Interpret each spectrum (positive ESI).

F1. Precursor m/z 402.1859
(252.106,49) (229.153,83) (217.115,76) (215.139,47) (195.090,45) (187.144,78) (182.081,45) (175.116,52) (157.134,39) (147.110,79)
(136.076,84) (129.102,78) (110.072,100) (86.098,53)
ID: Low-mass fragments fit 136.076 C8H10NO+. Possible markers: 136.076 (tyrosine immonium). It comes off at 2.7 min.

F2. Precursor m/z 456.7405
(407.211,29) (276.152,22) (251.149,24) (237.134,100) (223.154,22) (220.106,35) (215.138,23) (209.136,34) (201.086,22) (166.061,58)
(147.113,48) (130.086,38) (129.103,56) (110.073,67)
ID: Low-mass fragments fit 147.113 C6H15N2O2+, 129.103 C6H13N2O+. It comes off at 2.6 min.

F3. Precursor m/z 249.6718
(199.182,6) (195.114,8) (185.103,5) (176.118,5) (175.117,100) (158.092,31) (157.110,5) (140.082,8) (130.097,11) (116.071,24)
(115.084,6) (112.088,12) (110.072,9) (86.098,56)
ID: No annotation. It comes off at 2.6 min.

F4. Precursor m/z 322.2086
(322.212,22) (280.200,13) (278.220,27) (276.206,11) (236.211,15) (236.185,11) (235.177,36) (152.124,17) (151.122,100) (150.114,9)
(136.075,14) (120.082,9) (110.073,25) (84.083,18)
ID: Losses from the precursor: C2H2O to 280.200, CH2O2 to 276.206, C3H2O3 to 236.211. Low-mass fragments fit 151.122 C9H15N2+. It comes off at 2.8 min.

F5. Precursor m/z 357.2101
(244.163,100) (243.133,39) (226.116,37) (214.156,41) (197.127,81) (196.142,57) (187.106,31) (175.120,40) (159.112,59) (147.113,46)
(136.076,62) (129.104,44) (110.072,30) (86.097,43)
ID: Low-mass fragments fit 147.113 C6H15N2O2+, 136.076 C8H10NO+, 86.097 C5H12N+. Possible markers: 136.076 (tyrosine immonium), 86.097 (leucine or isoleucine immonium). It comes off at 2.8 min.

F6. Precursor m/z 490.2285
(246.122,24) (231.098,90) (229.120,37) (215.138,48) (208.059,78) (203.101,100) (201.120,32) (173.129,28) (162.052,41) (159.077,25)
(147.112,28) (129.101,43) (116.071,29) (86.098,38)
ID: Low-mass fragments fit 116.071 C5H10NO2+. It comes off at 2.8 min.

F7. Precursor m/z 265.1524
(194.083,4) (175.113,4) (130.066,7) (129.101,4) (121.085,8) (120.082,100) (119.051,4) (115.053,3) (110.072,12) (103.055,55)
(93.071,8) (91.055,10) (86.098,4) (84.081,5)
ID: Tentatively Phenylalanylvaline, CC(C)C(NC(=O)C(N)Cc1ccccc1)C(=O)O or a related isomer (C14H20N2O3, [M+H]+). Class: Carboxylic acids and derivatives. It comes off at 2.7 min.
Peak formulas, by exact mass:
84.081: C5H10N+ (loss of C9H11NO3)
91.055: C7H7+ (loss of C7H14N2O3)
93.071: C7H9+ (loss of C7H12N2O3)
103.055: C8H7+ (loss of C6H14N2O3)
120.082: C8H10N+ (loss of C6H11NO3)
130.066: C9H8N+ (loss of C5H13NO3)
Ranked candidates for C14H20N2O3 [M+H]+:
Phenylalanylvaline, CC(C)C(NC(=O)C(N)Cc1ccccc1)C(=O)O (0.63)
not listed (0.37)

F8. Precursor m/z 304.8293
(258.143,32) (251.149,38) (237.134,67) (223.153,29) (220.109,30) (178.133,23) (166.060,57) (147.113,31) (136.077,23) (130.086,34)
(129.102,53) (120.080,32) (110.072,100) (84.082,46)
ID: Not annotated. It comes off at 2.6 min.

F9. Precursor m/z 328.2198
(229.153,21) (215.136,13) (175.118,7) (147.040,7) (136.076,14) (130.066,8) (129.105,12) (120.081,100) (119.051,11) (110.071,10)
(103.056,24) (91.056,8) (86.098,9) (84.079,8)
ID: Ion C16H30N3O4+, likely [M+H]+ of C16H29N3O4; structure open. A better scan would help confirm this. It comes off at 3.0 min.
Peak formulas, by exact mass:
110.071: C5H8N3+
120.081: C8H10N+
130.066: C9H8N+ (loss of C7H22N2O4)
136.076: C8H10NO+ (loss of C8H20N2O3)
147.040: C4H7N2O4+ (loss of C12H23N)

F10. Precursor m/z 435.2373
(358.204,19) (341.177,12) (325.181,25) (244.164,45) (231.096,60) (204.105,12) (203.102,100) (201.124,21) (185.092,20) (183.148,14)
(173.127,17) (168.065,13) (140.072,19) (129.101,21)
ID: Probably not a sample metabolite as such: magnesium adduct ion, MgC15H38N3O8Na+. It comes off at 2.7 min.

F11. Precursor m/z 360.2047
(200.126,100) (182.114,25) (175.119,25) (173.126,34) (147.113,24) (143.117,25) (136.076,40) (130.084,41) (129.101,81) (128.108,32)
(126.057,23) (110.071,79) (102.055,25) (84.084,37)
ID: Low-mass fragments fit 147.113 C6H15N2O2+, 110.071 C5H8N3+, 102.055 C4H8NO2+. Possible markers: 110.071 (histidine immonium). It comes off at 2.7 min.

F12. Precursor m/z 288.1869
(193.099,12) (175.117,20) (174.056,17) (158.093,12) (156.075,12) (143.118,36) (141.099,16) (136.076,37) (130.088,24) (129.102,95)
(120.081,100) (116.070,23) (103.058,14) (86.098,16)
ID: Not annotated. It comes off at 2.8 min.

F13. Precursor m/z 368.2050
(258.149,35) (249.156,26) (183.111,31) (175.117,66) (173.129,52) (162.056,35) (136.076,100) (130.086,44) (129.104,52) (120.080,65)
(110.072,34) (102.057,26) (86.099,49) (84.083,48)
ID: Low-mass fragments fit 120.080 C8H10N+. Possible markers: 120.080 (phenylalanine immonium). It comes off at 2.7 min.

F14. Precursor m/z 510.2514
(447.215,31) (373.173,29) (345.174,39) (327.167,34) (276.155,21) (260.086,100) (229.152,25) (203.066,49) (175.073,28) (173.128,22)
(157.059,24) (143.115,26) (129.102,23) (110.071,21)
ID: Low-mass fragments fit 110.071 C5H8N3+. Possible markers: 110.071 (histidine immonium). It comes off at 3.0 min.

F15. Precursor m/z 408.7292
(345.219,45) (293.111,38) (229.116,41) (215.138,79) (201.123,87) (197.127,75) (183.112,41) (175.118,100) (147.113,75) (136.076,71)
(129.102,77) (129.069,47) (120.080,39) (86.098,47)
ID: Low-mass fragments fit 147.113 C6H15N2O2+, 120.080 C8H10N+. Possible markers: 120.080 (phenylalanine immonium). It comes off at 2.7 min.

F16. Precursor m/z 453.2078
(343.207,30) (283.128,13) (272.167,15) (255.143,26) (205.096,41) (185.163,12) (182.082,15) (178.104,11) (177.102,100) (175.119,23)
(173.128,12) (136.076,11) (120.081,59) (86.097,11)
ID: Low-mass fragments fit 120.081 C8H10N+, 86.097 C5H12N+. Possible markers: 120.081 (phenylalanine immonium). It comes off at 2.8 min.

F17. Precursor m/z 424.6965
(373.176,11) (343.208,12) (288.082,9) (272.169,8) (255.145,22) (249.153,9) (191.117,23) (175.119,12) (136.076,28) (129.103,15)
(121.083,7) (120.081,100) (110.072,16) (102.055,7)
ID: Low-mass fragments fit 136.076 C8H10NO+, 129.103 C6H13N2O+, 120.081 C8H10N+, 102.055 C4H8NO2+. Possible markers: 136.076 (tyrosine immonium), 120.081 (phenylalanine immonium). It comes off at 2.7 min.

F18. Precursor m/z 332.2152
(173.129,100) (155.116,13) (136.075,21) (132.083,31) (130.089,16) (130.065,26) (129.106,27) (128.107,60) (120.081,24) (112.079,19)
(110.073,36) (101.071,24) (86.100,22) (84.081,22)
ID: Ion formula probably C15H30N3O5+. It comes off at 2.9 min.
Peak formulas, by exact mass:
84.081: C5H10N+
101.071: C4H9N2O+
120.081: C8H10N+
128.107: C7H14NO+
130.065: C9H8N+
173.129: C8H17N2O2+ (loss of C7H13NO3)
Ranked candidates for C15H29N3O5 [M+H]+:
Ser-Ile-Ile, CCC(C)C(NC(=O)C(NC(=O)C(N)CO)C(C)CC)C(=O)O (0.30)
Ser-Ile-Leu, CCC(C)C(NC(=O)C(N)CO)C(=O)NC(CC(C)C)C(=O)O (0.06)
Ser-Leu-Ile, CCC(C)C(NC(=O)C(CC(C)C)NC(=O)C(N)CO)C(=O)O (0.05)
not listed (0.59)

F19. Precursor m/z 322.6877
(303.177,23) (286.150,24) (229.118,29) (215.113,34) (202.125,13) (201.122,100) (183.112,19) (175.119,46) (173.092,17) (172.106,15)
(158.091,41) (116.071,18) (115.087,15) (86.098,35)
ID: Low-mass fragments fit 116.071 C5H10NO2+, 115.087 C5H11N2O+. It comes off at 2.9 min.

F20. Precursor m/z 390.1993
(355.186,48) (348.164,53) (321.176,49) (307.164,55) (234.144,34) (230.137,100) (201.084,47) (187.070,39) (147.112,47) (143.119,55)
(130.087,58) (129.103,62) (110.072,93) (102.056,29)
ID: Low-mass fragments fit 147.112 C6H15N2O2+, 143.119 C7H15N2O+, 130.087 C6H12NO2+, 129.103 C6H13N2O+, 102.056 C4H8NO2+. It comes off at 2.6 min.

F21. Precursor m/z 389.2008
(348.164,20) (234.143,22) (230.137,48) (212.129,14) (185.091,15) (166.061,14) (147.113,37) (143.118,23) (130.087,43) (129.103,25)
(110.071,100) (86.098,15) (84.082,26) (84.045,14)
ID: Ion formula probably C16H29N4O7+. A better scan would help confirm this. It comes off at 2.6 min.
Peak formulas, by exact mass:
84.045: C4H6NO+
110.071: C5H8N3+
129.103: C6H13N2O+
130.087: C6H12NO2+
143.118: C7H15N2O+
147.113: C6H15N2O2+
166.061: C7H8N3O2+
212.129: C11H18NO3+ (loss of C5H11N3O4)
348.164: C13H24N4O7+•

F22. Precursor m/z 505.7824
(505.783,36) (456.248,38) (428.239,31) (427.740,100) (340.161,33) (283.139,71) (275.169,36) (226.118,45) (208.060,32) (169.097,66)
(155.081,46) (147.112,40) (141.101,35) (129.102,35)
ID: Losses from the precursor: C6H6 to 427.740. It comes off at 2.8 min.

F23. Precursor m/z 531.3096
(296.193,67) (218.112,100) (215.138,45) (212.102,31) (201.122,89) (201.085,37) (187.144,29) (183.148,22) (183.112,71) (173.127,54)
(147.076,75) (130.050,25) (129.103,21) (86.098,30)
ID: Low-mass fragments fit 147.076 C5H11N2O3+, 130.050 C5H8NO3+, 129.103 C6H13N2O+. It comes off at 2.8 min.

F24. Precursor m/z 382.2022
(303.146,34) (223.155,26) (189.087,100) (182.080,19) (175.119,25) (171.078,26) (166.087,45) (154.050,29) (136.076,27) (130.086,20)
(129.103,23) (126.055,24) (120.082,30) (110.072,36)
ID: Low-mass fragments fit 154.050 C7H8NO3+, 136.076 C8H10NO+, 129.103 C6H13N2O+, 126.055 C6H8NO2+, 120.082 C8H10N+. Possible markers: 136.076 (tyrosine immonium), 120.082 (phenylalanine immonium). It comes off at 2.7 min.

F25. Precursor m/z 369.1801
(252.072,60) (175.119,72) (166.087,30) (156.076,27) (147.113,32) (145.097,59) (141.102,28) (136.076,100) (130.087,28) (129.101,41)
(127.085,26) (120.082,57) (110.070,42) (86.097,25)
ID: Low-mass fragments fit 166.087 C9H12NO2+, 156.076 C6H10N3O2+, 147.113 C6H15N2O2+, 145.097 C6H13N2O2+, 130.087 C6H12NO2+, 86.097 C5H12N+. Possible markers: 86.097 (leucine or isoleucine immonium). It comes off at 2.6 min.

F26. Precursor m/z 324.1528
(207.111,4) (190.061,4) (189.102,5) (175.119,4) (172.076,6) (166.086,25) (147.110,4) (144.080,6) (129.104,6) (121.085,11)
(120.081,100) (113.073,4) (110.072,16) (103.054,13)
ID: Ion C15H22N3O5+, likely [M+H]+ of C15H21N3O5; structure open. It comes off at 2.6 min.
Peak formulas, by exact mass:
103.054: C8H7+
110.072: C5H8N3+
120.081: C8H10N+
144.080: C10H10N+ (loss of C5H12N2O5)
166.086: C9H12NO2+ (loss of C6H10N2O3)
172.076: C11H10NO+ (loss of C4H12N2O4)
189.102: C11H13N2O+ (loss of C4H9NO4)
190.061: C9H8N3O2+ (loss of C6H14O3)
Ranked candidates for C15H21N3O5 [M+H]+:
Ala-Ser-Phe, CC(N)C(=O)NC(CO)C(=O)NC(Cc1ccccc1)C(=O)O (0.30)
Ser-Ala-Phe, CC(NC(=O)C(N)CO)C(=O)NC(Cc1ccccc1)C(=O)O (0.05)
not listed (0.65)

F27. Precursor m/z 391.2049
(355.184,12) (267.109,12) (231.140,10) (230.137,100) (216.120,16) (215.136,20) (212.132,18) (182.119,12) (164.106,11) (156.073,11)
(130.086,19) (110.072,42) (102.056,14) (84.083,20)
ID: The ion is C17H31N2O8+. A better scan would help confirm this. It comes off at 2.5 min.

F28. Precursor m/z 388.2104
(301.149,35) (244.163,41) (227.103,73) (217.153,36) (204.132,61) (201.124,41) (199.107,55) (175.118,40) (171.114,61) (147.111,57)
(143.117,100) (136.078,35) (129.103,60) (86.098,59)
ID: Low-mass fragments fit 129.103 C6H13N2O+. It comes off at 3.0 min.

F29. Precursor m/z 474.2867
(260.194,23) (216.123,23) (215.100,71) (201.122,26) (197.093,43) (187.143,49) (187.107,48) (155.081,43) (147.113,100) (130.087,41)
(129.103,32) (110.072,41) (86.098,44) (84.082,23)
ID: Low-mass fragments fit 147.113 C6H15N2O2+, 130.087 C6H12NO2+, 129.103 C6H13N2O+. It comes off at 2.7 min.

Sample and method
Organism: Mus musculus
MS platform: maXis 4G
Preparation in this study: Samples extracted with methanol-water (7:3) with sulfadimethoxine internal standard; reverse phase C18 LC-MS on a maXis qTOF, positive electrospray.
Study design: Mice were gavaged with vehicle or bile acids (glycocholic, taurocholic, a mix of novel phenylalanocholic, leucocholic and tyrosocholic acids, and PLT). Feces, blood and gut and liver tissues were sampled to follow bile acid metabolism and distribution.
Sample metadata: extract: methanol-water (7:3); material: caecum; treatment: vehicle
Title: Bile acids gavage experiment
